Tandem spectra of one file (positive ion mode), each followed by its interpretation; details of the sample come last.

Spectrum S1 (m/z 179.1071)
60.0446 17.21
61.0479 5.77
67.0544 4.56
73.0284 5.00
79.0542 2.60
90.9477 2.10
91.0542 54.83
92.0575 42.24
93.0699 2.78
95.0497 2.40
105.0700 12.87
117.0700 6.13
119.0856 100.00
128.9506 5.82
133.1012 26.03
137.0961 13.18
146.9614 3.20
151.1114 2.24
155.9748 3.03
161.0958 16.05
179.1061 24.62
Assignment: Likely formula C11H14O2 ([M+H]+, ion C11H15O2+). (p = 0.75). RT 4.0 min.
Peak formulas, by exact mass: 67.0544 C5H7+ (C6H8O2 lost); 73.0284 C3H5O2+ (C8H10 lost); 91.0542 C7H7+ (C4H8O2 lost); 105.0700 C8H9+ (C3H6O2 lost); 117.0700 C9H9+ (C2H6O2 lost); 119.0856 C9H11+ (C2H4O2 lost); 133.1012 C10H13+ (CH2O2 lost); 137.0961 C9H13O+ (C2H2O lost); 161.0958 C11H13O+ (H2O lost); 179.1061 C11H15O2+ precursor

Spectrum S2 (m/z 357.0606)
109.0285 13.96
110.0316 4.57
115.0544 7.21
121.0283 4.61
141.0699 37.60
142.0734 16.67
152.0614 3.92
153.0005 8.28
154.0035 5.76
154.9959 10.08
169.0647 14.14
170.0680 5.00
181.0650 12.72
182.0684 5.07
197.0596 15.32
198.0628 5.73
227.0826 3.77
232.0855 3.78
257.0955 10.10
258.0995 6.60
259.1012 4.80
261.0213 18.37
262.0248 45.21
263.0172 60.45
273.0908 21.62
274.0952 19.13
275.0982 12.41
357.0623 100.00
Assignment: Reads as calcium adduct ion (CaC13H16N3O5Na+). (p = 0.52). RT 4.5 min.

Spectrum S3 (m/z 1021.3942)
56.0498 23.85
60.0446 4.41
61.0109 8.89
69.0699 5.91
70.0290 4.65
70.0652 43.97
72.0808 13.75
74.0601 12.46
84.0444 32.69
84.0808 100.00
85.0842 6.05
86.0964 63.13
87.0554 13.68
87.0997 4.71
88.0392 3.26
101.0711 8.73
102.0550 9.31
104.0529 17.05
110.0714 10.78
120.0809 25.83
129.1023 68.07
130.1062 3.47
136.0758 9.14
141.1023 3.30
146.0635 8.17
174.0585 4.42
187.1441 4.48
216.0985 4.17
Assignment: Low-mass fragments fit 110.0714 C5H8N3+, 102.0550 C4H8NO2+, 101.0711 C4H9N2O+, 87.0554 C3H7N2O+, 86.0964 C5H12N+, 84.0808 C5H10N+, 84.0444 C4H6NO+, 74.0601 C3H8NO+, 72.0808 C4H10N+, 70.0652 C4H8N+, 69.0699 C5H9+, 56.0498 C3H6N+. RT 4.6 min.

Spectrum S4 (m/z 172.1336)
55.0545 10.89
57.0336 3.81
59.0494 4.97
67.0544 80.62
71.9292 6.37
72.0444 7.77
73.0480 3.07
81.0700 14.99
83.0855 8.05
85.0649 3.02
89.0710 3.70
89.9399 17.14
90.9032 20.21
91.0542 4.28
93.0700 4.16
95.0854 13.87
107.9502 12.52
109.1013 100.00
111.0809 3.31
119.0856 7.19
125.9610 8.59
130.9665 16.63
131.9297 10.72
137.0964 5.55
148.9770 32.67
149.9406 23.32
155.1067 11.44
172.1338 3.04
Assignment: Likely formula C9H14O2 ([M+NH4]+, ion C9H18NO2+). (p = 0.88). RT 4.1 min.
Peak formulas, by exact mass: 55.0545 C4H7+ (C5H11NO2 lost); 59.0494 C3H7O+ (C6H11NO lost); 67.0544 C5H7+ (C4H11NO2 lost); 81.0700 C6H9+ (C3H9NO2 lost); 83.0855 C6H11+ (C3H7NO2 lost); 91.0542 C7H7+ (C2H11NO2 lost); 93.0700 C7H9+ (C2H9NO2 lost); 95.0854 C7H11+ (C2H7NO2 lost); 109.1013 C8H13+ (CH5NO2 lost); 119.0856 C9H11+ (2 H2O + NH3 lost); 137.0964 C9H13O+ (H2O + NH3 lost); 155.1067 C9H15O2+ (NH3 lost); 172.1338 C9H18NO2+ precursor

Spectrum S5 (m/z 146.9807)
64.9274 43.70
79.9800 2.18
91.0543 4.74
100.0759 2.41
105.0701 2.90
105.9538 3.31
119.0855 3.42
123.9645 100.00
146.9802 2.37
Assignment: Reads as inorganic or metal-containing ion. (p = 0.80). RT 4.2 min.

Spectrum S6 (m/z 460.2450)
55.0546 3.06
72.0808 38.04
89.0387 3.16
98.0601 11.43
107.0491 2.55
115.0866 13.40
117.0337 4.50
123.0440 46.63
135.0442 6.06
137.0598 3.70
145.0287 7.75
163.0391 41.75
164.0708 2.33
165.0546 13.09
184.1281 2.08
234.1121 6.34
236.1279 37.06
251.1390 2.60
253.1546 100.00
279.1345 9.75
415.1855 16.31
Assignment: Ranked ion formulas (unconfirmed): C24H34N3O6+ 0.46. Mass differences fit C2H7N to 415.1855. Low-mass fragments fit 115.0866 C5H11N2O+, 98.0601 C5H8NO+, 72.0808 C4H10N+. RT 3.9 min.

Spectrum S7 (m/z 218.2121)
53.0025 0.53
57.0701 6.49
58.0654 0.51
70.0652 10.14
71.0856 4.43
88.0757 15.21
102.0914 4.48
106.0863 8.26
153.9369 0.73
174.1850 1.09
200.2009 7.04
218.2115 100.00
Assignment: Tentatively 2-[2-hydroxyethyl(octyl)amino]ethanol, CCCCCCCCN(CCO)CCO (C12H27NO2, [M+H]+). (p = 0.60). RT 4.5 min.
Possible structures (probability): 0.60 2-[2-hydroxyethyl(octyl)amino]ethanol, CCCCCCCCN(CCO)CCO as [M+H]+; 0.07 Dodecanoic acid, CCCCCCCCCCCC(=O)O as [M+NH4]+; 0.33 something else
Peak formulas, by exact mass: 57.0701 C4H9+ (C8H19NO2 lost); 70.0652 C4H8N+ (C8H20O2 lost); 71.0856 C5H11+ (C7H17NO2 lost); 88.0757 C4H10NO+ (C8H18O lost); 102.0914 C5H12NO+ (C7H16O lost); 106.0863 C4H12NO2+ (C8H16 lost); 174.1850 C10H24NO+ (C2H4O lost); 200.2009 C12H26NO+ (H2O lost); 218.2115 C12H28NO2+ precursor

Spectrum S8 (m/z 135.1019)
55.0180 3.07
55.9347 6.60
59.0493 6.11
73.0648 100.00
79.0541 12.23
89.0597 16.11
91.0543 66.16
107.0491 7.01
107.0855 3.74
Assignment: Likely 2-(2-Ethoxyethoxy)ethanol, CCOCCOCCO (C6H14O3, [M+H]+). Likely class: Organooxygen compounds. (p = 0.79). RT 3.9 min.
Possible structures for C6H14O3 [M+H]+ (probability): 0.79 2-(2-Ethoxyethoxy)ethanol, CCOCCOCCO; 0.21 something else
Peak formulas, by exact mass: 59.0493 C3H7O+ (C3H8O2 lost); 73.0648 C4H9O+ (piece *CCOCC); 89.0597 C4H9O2+ (C2H6O lost)

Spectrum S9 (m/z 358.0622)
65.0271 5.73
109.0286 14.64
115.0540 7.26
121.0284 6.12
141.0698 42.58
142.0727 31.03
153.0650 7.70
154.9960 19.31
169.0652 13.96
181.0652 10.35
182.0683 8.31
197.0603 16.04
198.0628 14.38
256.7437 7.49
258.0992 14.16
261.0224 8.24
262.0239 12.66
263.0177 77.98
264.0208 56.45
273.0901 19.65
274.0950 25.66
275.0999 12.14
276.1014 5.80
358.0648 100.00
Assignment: Reads as metal adduct ion. (p = 0.66). RT 4.4 min.

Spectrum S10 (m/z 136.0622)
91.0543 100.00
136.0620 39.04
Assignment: Tentative composition C5H6N5+. Much of the strong signal is not assigned to this ion. RT 4.1 min.

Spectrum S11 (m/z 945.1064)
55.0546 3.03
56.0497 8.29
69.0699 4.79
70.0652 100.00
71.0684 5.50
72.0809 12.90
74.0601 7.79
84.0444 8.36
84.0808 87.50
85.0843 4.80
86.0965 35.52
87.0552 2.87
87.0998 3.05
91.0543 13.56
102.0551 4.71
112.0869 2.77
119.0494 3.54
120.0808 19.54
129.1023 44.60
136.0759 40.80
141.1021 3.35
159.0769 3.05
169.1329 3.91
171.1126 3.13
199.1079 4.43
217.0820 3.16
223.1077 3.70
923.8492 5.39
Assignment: Low-mass fragments fit 91.0543 C7H7+, 86.0965 C5H12N+, 84.0808 C5H10N+, 84.0444 C4H6NO+, 74.0601 C3H8NO+, 72.0809 C4H10N+, 70.0652 C4H8N+, 56.0497 C3H6N+. RT 4.5 min.

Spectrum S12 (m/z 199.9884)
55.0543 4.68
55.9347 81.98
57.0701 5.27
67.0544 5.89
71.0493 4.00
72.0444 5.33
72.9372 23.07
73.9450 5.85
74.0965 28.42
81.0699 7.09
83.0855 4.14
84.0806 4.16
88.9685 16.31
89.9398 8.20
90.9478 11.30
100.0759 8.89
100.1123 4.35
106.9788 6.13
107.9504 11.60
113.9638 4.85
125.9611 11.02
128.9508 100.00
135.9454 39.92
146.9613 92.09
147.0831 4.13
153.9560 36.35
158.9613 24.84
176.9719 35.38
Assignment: Reads as inorganic or metal-containing ion. (p = 0.80). RT 4.2 min.

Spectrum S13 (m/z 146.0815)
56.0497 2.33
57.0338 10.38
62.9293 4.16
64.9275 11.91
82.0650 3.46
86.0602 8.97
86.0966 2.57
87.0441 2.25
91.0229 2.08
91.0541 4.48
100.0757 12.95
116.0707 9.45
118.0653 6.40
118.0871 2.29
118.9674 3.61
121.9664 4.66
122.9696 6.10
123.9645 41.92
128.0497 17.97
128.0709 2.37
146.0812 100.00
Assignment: Likely formula C6H11NO3 ([M+H]+, ion C6H12NO3+). RT 3.7 min.

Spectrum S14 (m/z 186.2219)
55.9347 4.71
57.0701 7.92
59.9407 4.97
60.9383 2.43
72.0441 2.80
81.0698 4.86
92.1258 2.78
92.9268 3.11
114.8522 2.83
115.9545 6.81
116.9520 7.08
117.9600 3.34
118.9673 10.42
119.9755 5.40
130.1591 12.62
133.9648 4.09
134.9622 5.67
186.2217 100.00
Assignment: Composition C12H28N+; not identified further. RT 4.4 min.

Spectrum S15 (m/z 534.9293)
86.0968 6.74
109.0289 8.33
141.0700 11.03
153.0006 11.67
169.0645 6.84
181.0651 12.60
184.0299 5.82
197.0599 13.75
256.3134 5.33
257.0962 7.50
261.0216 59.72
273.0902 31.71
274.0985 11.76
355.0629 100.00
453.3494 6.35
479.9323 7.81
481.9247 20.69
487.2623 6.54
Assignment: Low-mass fragments fit 141.0700 C11H9+, 109.0289 C6H5O2+, 86.0968 C5H12N+. RT 4.5 min.

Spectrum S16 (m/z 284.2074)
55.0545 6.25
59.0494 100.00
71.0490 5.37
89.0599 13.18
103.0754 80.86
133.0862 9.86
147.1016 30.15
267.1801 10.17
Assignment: Likely 2,5,8,11,14,17-Hexaoxaoctadecane, COCCOCCOCCOCCOCCOC (C12H26O6, [M+NH4]+). Likely class: Organooxygen compounds. (p = 0.86). RT 4.3 min.
Possible structures for C12H26O6 [M+NH4]+ (probability): 0.86 2,5,8,11,14,17-Hexaoxaoctadecane, COCCOCCOCCOCCOCCOC; 0.14 something else
Peak formulas, by exact mass: 55.0545 C4H7+; 59.0494 C3H7O+; 71.0490 C4H7O+; 89.0599 C4H9O2+ (piece *COCCOC); 103.0754 C5H11O2+ (piece *CCOCCOC); 133.0862 C6H13O3+ (piece *COCCOCCOC); 147.1016 C7H15O3+ (piece *CCOCCOCCOC); 267.1801 C12H27O6+ (NH3 lost)

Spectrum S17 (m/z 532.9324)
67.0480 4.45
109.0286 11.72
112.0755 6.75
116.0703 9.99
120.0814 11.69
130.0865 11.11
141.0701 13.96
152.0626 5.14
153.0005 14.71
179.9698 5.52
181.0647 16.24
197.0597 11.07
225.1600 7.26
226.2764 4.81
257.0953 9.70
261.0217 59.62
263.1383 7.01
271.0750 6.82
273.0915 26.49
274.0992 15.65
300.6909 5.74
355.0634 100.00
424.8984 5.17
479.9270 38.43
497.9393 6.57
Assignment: Low-mass fragments fit 141.0701 C11H9+, 130.0865 C6H12NO2+, 116.0703 C5H10NO2+, 109.0286 C6H5O2+. RT 4.4 min.

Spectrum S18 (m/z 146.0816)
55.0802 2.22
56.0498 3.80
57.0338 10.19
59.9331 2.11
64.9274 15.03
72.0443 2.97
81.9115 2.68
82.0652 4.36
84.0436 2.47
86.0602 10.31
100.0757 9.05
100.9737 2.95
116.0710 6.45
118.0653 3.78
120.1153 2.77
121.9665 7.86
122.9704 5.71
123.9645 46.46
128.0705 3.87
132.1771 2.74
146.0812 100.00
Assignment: Likely formula C6H11NO3 ([M+H]+, ion C6H12NO3+). RT 4.3 min.

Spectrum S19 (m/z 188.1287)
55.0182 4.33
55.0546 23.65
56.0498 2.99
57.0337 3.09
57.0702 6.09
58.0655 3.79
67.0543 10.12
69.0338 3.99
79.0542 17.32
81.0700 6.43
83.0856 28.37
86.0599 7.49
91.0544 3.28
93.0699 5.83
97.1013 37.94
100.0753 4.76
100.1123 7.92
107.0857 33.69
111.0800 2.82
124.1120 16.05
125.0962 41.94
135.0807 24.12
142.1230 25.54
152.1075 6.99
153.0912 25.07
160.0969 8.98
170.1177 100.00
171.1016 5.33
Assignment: Tentatively 9-amino-9-oxononanoic acid, NC(=O)CCCCCCCC(=O)O (C9H17NO3, [M+H]+). Likely class: Fatty Acyls. (p = 0.51). RT 3.9 min.
Possible structures for C9H17NO3 [M+H]+ (probability): 0.51 9-amino-9-oxononanoic acid, NC(=O)CCCCCCCC(=O)O; 0.07 8-amino-7-oxononanoic acid, CC(N)C(=O)CCCCCC(=O)O; 0.05 8-amino-2-methyl-8-oxooctanoic acid, CC(CCCCCC(N)=O)C(=O)O; 0.37 something else
Peak formulas, by exact mass: 55.0182 C3H3O+ (C6H15NO2 lost); 55.0546 C4H7+ (C5H11NO3 lost); 57.0702 C4H9+ (C5H9NO3 lost); 67.0543 C5H7+ (C4H11NO3 lost); 79.0542 C6H7+ (C3H11NO3 lost); 81.0700 C6H9+ (C3H9NO3 lost); 83.0856 C6H11+ (C3H7NO3 lost); 86.0599 C4H8NO+ (C5H10O2 lost); 93.0699 C7H9+ (C2H9NO3 lost); 97.1013 C7H13+ (C2H5NO3 lost); 100.0753 C5H10NO+ (C4H8O2 lost); 100.1123 C6H14N+ (C3H4O3 lost); 107.0857 C8H11+ (CH7NO3 lost); 124.1120 C8H14N+ (CH2O2 + H2O lost); 125.0962 C8H13O+ (CH5NO2 lost); 135.0807 C9H11O+ (2 H2O + NH3 lost); 142.1230 C8H16NO+ (CH2O2 lost); 152.1075 C9H14NO+ (2 H2O lost); 153.0912 C9H13O2+ (H2O + NH3 lost); 160.0969 C7H14NO3+ (C2H4 lost); 170.1177 C9H16NO2+ (H2O lost); 171.1016 C9H15O3+ (NH3 lost)

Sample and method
Sample origin: Mus musculus
Instrument: Q Exactive
Study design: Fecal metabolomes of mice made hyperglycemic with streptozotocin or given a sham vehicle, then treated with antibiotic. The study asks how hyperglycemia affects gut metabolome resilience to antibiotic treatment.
Method: Q Exactive
Strain: C57BL/6J
Material: feces
Title: Hyperglycemic Gut Antibiotic Resilience
Repository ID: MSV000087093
